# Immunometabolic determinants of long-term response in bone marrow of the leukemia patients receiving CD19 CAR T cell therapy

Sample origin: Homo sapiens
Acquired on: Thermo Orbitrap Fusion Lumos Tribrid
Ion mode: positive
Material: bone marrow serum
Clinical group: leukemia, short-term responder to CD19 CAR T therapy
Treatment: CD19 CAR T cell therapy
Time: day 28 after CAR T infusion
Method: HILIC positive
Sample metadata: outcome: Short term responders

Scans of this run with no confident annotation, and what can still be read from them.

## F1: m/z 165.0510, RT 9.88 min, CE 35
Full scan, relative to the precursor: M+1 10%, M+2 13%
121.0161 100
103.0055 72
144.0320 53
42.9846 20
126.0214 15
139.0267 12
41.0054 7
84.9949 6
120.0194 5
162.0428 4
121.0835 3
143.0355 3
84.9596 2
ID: Reads as magnesium adduct ion (MgC6H9N2O2+). This scan alone may not settle the call. (p = 0.74)

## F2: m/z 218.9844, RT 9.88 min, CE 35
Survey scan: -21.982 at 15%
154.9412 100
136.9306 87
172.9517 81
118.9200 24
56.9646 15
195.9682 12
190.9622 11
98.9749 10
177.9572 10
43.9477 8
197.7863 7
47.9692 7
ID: Reads as inorganic or metal-containing ion. (p = 0.80)

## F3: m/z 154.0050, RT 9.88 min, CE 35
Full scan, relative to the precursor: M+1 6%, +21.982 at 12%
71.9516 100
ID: Reads as inorganic or metal-containing ion. (p = 0.80)

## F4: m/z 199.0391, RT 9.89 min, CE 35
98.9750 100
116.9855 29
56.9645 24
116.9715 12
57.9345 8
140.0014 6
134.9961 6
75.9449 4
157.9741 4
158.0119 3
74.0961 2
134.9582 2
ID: Reads as inorganic or metal-containing ion. (p = 0.80) The spectrum may be mixed.

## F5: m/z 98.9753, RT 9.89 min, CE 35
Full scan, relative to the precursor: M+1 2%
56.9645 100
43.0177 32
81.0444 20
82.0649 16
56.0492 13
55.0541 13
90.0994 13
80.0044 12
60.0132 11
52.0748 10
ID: Precursor loses C2H2O to 56.9645. No formula scored well. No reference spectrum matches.

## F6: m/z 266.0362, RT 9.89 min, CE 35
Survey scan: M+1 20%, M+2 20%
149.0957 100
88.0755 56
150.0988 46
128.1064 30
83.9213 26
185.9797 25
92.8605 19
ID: No formula scored well. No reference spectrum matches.

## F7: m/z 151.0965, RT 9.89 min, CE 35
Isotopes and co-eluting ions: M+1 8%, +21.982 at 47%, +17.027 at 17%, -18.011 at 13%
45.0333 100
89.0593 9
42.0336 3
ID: Likely Triethylene glycol, OCCOCCOCCO (C6H14O4, [M+H]+). Class: Organooxygen compounds. (p = 0.77).
Candidates for C6H14O4 [M+H]+, with the chance of each: 0.77 Triethylene glycol, OCCOCCOCCO; 0.23 something else
Peak formulas, by exact mass: 89.0593 C4H9O2+ (*CCOCCO); 45.0333 C2H5O+

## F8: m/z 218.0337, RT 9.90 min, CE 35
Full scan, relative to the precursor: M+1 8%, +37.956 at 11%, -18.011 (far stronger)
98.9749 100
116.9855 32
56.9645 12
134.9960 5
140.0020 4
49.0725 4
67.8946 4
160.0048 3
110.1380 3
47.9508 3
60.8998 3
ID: Reads as inorganic or metal-containing ion. (p = 0.80)
